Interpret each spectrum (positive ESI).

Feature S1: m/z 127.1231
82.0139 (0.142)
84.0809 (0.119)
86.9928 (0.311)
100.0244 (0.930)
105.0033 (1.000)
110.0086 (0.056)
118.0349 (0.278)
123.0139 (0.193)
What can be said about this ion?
Ion formula probably C7H15N2+. Another ion of the same compound would help confirm this. Much of the strong signal is not assigned to this ion. Elutes at 0.9 min.

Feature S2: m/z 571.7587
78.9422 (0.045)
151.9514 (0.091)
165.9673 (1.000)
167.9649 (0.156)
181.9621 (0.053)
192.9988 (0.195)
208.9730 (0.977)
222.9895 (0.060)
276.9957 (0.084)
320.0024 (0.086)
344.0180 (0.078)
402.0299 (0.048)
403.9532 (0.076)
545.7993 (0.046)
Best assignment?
Reads as inorganic or metal-containing ion. Elutes at 1.1 min.

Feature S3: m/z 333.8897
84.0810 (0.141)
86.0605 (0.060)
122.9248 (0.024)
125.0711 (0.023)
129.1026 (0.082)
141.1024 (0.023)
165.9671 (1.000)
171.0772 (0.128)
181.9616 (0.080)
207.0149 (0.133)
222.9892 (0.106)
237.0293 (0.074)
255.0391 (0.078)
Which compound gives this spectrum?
By mass alone: 129.1026 C6H13N2O+, 86.0605 C4H8NO+, 84.0810 C5H10N+. Elutes at 1.1 min.

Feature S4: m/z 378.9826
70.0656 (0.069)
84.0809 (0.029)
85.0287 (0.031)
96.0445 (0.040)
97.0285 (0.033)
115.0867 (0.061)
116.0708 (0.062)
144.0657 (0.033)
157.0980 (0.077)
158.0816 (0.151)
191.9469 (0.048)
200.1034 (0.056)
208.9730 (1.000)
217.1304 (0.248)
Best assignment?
Reads as inorganic or metal-containing ion. A better scan would help confirm this. Elutes at 1.1 min.

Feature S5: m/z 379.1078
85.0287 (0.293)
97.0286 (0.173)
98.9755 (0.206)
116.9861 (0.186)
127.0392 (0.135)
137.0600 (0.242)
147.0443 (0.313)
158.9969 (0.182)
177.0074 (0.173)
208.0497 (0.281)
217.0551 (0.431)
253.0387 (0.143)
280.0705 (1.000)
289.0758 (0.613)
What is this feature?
Probably not a sample metabolite as such: calcium adduct ion, CaC14H26NO6Cl+. Elutes at 1.4 min.

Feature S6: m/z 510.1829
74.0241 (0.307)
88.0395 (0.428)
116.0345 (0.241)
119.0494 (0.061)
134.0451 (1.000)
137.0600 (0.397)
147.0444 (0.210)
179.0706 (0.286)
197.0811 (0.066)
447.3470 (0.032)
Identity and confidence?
Formula candidates: C20H32NO14+ (97% of fragment height). Under C20H32NO14+: peaks explained: 197.0811 C10H13O4+, 179.0706 C10H11O3+, 147.0444 C9H7O2+, 137.0600 C8H9O2+, 119.0494 C8H7O+. Elutes at 1.5 min.

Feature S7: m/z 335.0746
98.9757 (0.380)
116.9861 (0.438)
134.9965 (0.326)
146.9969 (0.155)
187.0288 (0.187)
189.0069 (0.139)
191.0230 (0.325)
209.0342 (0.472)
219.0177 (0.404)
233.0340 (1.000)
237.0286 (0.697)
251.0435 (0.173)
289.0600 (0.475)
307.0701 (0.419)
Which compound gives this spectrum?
Reads as metal adduct ion. Elutes at 2.3 min.

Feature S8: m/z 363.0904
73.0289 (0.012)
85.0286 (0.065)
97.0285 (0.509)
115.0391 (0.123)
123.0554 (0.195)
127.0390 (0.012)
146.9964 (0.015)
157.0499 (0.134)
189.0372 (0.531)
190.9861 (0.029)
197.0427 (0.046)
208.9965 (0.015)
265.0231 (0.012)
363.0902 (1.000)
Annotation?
By mass alone: 157.0499 C7H9O4+, 123.0554 C6H7N2O+, 115.0391 C5H7O3+, 97.0285 C5H5O2+, 85.0286 C4H5O2+. Elutes at 2.5 min.

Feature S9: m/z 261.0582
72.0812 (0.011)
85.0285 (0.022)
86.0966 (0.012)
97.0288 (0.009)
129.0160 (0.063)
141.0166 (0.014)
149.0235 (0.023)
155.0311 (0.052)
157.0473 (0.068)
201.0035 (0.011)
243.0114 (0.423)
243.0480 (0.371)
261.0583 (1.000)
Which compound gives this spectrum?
C8H14NaO8+; most likely C8H14O8 as [M+Na]+. No structure assigned. A better scan would help confirm this. Elutes at 3.1 min.
Annotated peaks: m/z 85.0285 C4H5O2+; m/z 129.0160 C3H6NaO4+; m/z 155.0311 C5H8NaO4+; m/z 157.0473 C5H10NaO4+; m/z 243.0480 C8H12NaO7+; m/z 261.0583 precursor
Structure candidates for C8H14O8 [M+Na]+, most likely first: 3-Deoxy-manno-oct-2-ulosonic acid, O=C(O)C1(O)CC(O)C(O)C(C(O)CO)O1 (26%); O=C(O)C1(O)CC(O)C(C(O)C(O)CO)O1 (4%); CC(O)C(O)C(O)C(O)C(O)C(=O)C(=O)O (in silico) (3%); other (67%)

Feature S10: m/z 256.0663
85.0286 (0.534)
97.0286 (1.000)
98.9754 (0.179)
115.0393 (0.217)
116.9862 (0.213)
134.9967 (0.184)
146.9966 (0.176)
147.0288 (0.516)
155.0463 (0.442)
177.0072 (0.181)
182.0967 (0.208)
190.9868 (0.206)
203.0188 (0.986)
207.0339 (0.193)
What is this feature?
Ion formula probably C7H14NO9+. Elutes at 3.1 min.
Annotated peaks: m/z 85.0286 C4H5O2+; m/z 97.0286 C5H5O2+; m/z 115.0393 C5H7O3+; m/z 147.0288 C5H7O5+; m/z 203.0188 C7H7O7+

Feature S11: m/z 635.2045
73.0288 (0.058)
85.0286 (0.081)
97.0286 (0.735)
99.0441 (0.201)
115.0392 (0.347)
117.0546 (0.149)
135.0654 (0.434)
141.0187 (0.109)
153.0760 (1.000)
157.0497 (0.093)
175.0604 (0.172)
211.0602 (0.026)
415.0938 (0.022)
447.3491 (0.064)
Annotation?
C23H39O20+; most likely C23H38O20 as [M+H]+. No structure assigned. Another ion of the same compound would help confirm this. Elutes at 3.3 min.
Annotated peaks: m/z 73.0288 C3H5O2+; m/z 85.0286 C4H5O2+; m/z 97.0286 C5H5O2+; m/z 99.0441 C5H7O2+; m/z 115.0392 C5H7O3+; m/z 117.0546 C5H9O3+; m/z 135.0654 C5H11O4+; m/z 141.0187 C6H5O4+; m/z 153.0760 C5H13O5+; m/z 157.0497 C7H9O4+; m/z 175.0604 C7H11O5+

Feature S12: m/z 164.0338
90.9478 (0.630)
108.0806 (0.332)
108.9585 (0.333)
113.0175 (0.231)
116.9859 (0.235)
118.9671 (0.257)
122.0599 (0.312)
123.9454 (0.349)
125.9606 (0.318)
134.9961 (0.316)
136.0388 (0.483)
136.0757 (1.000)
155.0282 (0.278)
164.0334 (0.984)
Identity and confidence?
Ion formula probably C8H6NO3+. This spectrum alone may not be enough to confirm it. Elutes at 3.7 min.

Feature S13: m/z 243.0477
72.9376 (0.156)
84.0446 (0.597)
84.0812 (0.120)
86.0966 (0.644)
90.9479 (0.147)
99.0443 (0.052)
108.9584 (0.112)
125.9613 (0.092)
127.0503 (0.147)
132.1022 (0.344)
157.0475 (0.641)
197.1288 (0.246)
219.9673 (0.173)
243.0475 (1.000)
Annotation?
Losses from the precursor: C3H2O3 to 157.0475. By mass alone: 127.0503 C5H7N2O2+, 99.0443 C5H7O2+, 84.0446 C4H6NO+. Commonly read as 84.0446 (glutamate or glutamine fragment), though other structures fit. Elutes at 3.8 min.

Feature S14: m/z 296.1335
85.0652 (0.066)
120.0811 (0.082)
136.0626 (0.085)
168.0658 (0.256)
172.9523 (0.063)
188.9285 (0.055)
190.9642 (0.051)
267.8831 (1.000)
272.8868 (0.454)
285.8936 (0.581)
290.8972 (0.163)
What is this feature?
By mass alone: 168.0658 C8H10NO3+, 120.0811 C8H10N+, 85.0652 C5H9O+. Elutes at 4.1 min.

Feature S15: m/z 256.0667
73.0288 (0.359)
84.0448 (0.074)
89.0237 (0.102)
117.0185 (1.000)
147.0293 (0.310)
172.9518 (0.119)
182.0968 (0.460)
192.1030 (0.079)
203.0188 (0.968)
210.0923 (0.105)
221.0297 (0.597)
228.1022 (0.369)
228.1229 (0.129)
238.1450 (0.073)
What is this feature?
Ion formula probably C7H14NO9+. Another ion of the same compound would help confirm this. Elutes at 5.0 min.
Annotated peaks: m/z 73.0288 C3H5O2+; m/z 89.0237 C3H5O3+; m/z 117.0185 C4H5O4+; m/z 147.0293 C5H7O5+; m/z 203.0188 C7H7O7+; m/z 221.0297 C7H9O8+

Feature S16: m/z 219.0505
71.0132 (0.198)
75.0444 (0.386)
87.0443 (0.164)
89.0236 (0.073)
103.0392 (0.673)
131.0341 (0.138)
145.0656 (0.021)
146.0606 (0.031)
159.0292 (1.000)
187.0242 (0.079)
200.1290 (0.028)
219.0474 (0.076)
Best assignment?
C8H11O7+; most likely C8H10O7 as [M+H]+. No structure assigned. Elutes at 5.2 min.
Annotated peaks: m/z 71.0132 C3H3O2+; m/z 75.0444 C3H7O2+; m/z 87.0443 C4H7O2+; m/z 89.0236 C3H5O3+; m/z 103.0392 C4H7O3+; m/z 131.0341 C5H7O4+; m/z 159.0292 C6H7O5+; m/z 187.0242 C7H7O6+

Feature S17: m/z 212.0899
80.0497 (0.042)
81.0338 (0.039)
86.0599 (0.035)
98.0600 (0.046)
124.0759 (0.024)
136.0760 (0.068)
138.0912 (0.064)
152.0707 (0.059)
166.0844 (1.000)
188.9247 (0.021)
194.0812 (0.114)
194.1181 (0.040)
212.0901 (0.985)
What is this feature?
C8H15NNaO4+; most likely C8H15NO4 as [M+Na]+. No structure assigned. A better scan would help confirm this. Elutes at 5.2 min.
Annotated peaks: m/z 80.0497 C5H6N+; m/z 98.0600 C5H8NO+; m/z 136.0760 C8H10NO+; m/z 138.0912 C8H12NO+; m/z 152.0707 C8H10NO2+; m/z 166.0844 C7H13NNaO2+; m/z 212.0901 precursor

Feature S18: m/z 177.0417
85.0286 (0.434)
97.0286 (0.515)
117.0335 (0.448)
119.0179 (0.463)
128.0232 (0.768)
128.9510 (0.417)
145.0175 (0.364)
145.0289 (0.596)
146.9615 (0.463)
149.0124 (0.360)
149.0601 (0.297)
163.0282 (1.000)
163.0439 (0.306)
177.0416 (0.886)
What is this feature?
By mass alone: 97.0286 C5H5O2+, 85.0286 C4H5O2+. Elutes at 5.3 min.

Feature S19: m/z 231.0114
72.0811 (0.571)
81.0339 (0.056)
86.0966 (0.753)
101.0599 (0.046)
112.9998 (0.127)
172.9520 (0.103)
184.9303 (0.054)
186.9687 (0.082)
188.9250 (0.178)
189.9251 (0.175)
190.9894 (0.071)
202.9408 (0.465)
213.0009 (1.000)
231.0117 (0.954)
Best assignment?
Losses from the precursor: H2O to 213.0009. Elutes at 5.5 min.

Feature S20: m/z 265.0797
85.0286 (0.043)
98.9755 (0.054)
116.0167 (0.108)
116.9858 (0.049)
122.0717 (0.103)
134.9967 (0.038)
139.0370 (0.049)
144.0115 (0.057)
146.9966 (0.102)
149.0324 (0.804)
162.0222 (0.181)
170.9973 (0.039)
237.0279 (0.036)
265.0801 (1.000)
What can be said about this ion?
Tentatively Thymidine, Cc1cn(C2CC(O)C(CO)O2)c(=O)[nH]c1=O or a related isomer (C10H14N2O5, [M+Na]+). Elutes at 5.8 min.
Annotated peaks: m/z 85.0286 C4H5O2+; m/z 139.0370 C5H8NaO3+; m/z 149.0324 C5H6N2NaO2+; m/z 265.0801 precursor
Structure candidates for C10H14N2O5 [M+Na]+, most likely first: Thymidine, Cc1cn(C2CC(O)C(CO)O2)c(=O)[nH]c1=O (24%); Cc1cn(C2OCC(O)C2CO)c(=O)nc1O (3%); other (73%)

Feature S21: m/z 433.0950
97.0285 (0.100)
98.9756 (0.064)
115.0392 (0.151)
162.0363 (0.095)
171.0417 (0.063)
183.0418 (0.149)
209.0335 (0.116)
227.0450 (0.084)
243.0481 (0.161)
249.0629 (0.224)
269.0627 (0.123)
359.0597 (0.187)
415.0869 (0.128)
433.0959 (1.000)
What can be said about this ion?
By mass alone: 115.0392 C5H7O3+, 97.0285 C5H5O2+. Elutes at 6.0 min.

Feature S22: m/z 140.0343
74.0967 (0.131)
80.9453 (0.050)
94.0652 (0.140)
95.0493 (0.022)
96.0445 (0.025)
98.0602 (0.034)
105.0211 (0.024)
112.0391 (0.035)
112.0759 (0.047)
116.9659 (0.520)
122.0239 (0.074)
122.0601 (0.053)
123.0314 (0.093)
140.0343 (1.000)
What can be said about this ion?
Ion formula probably C6H6NO3+. Elutes at 6.1 min.

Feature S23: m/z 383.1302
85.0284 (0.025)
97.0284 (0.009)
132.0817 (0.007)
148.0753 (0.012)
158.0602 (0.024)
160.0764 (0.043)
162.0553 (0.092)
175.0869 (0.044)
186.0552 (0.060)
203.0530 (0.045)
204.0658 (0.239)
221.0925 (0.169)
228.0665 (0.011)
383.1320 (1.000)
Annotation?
By mass alone: 85.0284 C4H5O2+. Elutes at 6.1 min.

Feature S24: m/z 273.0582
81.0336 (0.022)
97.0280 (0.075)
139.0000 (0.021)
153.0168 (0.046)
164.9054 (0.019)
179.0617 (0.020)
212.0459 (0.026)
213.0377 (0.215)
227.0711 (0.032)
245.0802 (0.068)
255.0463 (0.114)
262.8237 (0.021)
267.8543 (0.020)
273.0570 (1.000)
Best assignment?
C9H14NaO8+; most likely C9H14O8 as [M+Na]+. No structure assigned. Elutes at 6.2 min.
Annotated peaks: m/z 81.0336 C5H5O+; m/z 97.0280 C5H5O2+; m/z 139.0000 C4H4NaO4+; m/z 153.0168 C5H6NaO4+; m/z 213.0377 C7H10NaO6+; m/z 273.0570 precursor

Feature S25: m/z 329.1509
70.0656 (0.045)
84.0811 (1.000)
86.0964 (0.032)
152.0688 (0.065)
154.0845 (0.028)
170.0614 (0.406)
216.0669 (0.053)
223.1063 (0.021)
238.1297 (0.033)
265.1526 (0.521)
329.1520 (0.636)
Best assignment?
Ion formula probably C13H26N2NaO4S+. Elutes at 7.3 min.
Annotated peaks: m/z 70.0656 C4H8N+; m/z 84.0811 C5H10N+; m/z 152.0688 C6H11NNaO2+; m/z 170.0614 C6H13NNaOS+; m/z 216.0669 C7H15NNaO3S+; m/z 265.1526 C12H22N2NaO3+; m/z 329.1520 precursor

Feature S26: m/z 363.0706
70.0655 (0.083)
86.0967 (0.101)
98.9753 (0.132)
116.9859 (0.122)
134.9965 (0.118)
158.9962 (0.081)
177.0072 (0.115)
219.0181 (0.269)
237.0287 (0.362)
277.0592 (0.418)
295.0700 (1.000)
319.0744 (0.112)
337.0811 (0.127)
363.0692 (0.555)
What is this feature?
By mass alone: 86.0967 C5H12N+, 70.0655 C4H8N+. Elutes at 7.4 min.

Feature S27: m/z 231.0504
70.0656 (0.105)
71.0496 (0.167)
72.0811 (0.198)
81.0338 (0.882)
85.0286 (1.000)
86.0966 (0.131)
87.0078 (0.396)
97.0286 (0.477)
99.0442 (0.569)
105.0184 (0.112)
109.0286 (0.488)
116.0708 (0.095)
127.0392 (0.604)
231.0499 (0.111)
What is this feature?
By mass alone: 127.0392 C6H7O3+, 109.0286 C6H5O2+, 105.0184 C3H5O4+, 99.0442 C5H7O2+, 97.0286 C5H5O2+, 87.0078 C3H3O3+, 85.0286 C4H5O2+, 81.0338 C5H5O+, 71.0496 C4H7O+. Elutes at 7.4 min.

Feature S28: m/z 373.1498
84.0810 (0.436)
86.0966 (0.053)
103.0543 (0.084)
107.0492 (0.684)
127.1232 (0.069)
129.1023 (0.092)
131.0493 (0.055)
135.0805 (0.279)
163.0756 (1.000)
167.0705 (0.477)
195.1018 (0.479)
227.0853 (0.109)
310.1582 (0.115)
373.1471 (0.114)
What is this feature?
By mass alone: 135.0805 C9H11O+, 129.1023 C6H13N2O+, 127.1232 C7H15N2+, 107.0492 C7H7O+, 103.0543 C8H7+, 86.0966 C5H12N+, 84.0810 C5H10N+. Commonly read as 84.0810 (lysine or pipecolate immonium), though other structures fit. Elutes at 7.6 min.

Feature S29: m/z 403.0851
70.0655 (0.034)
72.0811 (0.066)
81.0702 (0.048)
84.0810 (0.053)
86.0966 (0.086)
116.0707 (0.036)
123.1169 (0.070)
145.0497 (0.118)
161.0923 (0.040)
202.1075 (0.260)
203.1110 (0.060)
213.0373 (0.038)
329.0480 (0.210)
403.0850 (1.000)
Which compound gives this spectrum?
Formula candidates: C14H20N4O6PS+ (100% of fragment height). By mass alone: 161.0923 C6H13N2O3+, 123.1169 C9H15+, 116.0707 C5H10NO2+, 86.0966 C5H12N+, 84.0810 C5H10N+, 81.0702 C6H9+, 72.0811 C4H10N+, 70.0655 C4H8N+. Commonly read as 86.0966 (leucine or isoleucine immonium), 84.0810 (lysine or pipecolate immonium), though other structures fit. Elutes at 7.6 min.

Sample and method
Species named by the depositors: Solanum lycopersicum
Mass spectrometer: Q Exactive
Sample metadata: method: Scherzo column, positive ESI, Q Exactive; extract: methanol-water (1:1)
Study: Tomato Endophyte Positive Mode
MassIVE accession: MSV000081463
